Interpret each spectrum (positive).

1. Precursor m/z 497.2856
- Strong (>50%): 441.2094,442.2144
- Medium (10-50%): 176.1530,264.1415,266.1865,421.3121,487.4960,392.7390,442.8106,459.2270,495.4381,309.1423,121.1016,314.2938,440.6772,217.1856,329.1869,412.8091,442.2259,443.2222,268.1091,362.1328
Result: Tentative composition C28H43NaO4P+. This ion alone may not settle the call. Some main peaks are unassigned, so the spectrum may be mixed. Retention time: 7.6 min.

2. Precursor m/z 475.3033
- Strong (>50%): 251.0455,307.1076 [C16H20O4P+ (loss of C12H24)]
- Medium (10-50%): 363.1724 [C20H28O4P+ (loss of C8H16)],308.1142,252.0520
- Weak (<10%): 175.0127,473.3797,182.0955,473.3516,180.1509,404.1926,147.1238,91.0564,152.0401,159.1851,364.1797,104.1424,153.0718,345.1601 [C20H26O3P+ (loss of C8H18O)],309.1248 [C16H22O4P+ (loss of C12H22)],131.0830,184.8940
Result: Tentative composition C28H44O4P+. This scan alone may not settle the call. Estimated probability 0.69. Retention time: 7.6 min.
Possible structures for C28H43O4P [M+H]+ (probability): bis(2,4-ditert-butylphenyl) hydrogen phosphate, CC(C)(C)c1ccc(OP(=O)(O)Oc2ccc(C(C)(C)C)cc2C(C)(C)C)c(C(C)(C)C)c1 (42%); not listed (58%)

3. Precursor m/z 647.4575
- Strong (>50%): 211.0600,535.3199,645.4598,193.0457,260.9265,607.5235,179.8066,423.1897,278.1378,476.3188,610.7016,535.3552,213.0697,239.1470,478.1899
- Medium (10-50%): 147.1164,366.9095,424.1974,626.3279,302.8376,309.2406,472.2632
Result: Tentative composition C42H64O3P+. This scan alone may not settle the call. Some main peaks are unassigned, so the spectrum may be mixed. Retention time: 7.8 min.

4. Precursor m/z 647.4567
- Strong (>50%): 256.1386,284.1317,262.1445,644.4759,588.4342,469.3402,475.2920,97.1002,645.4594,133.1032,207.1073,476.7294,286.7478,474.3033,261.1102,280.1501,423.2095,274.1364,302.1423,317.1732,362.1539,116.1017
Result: Tentative composition C42H64O3P+. This scan alone may not settle the call. Some main peaks are unassigned, so the spectrum may be mixed. Retention time: 7.8 min.

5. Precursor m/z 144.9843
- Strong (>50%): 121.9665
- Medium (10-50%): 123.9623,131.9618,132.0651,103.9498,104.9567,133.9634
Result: Likely inorganic or metal-containing ion. Estimated probability 0.80. Retention time: 7.8 min.

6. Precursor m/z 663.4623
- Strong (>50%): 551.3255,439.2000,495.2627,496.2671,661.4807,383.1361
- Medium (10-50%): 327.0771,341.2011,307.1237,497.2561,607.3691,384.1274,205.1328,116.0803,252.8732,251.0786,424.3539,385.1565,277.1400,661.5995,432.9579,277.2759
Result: Tentative composition C42H64O4P+. This scan alone may not settle the call. Retention time: 7.8 min.

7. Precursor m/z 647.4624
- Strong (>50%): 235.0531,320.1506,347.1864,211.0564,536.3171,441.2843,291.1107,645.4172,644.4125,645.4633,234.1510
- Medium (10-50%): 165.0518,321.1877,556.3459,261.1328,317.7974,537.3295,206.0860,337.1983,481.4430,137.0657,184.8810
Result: Tentative composition C42H64O3P+. This scan alone may not settle the call. Some main peaks are unassigned, so the spectrum may be mixed. Retention time: 7.8 min.

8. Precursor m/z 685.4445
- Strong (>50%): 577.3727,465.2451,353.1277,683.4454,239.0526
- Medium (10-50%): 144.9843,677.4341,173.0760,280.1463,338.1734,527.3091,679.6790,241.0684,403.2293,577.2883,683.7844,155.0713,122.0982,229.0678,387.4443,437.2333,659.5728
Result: Tentative composition C42H63NaO4P+. This ion alone may not settle the call. Retention time: 7.9 min.

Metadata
MS platform: maXis
Dose: 10 µM
Run type: standard
Extract: methanol
Project: NIH Pharmacologically Active Library
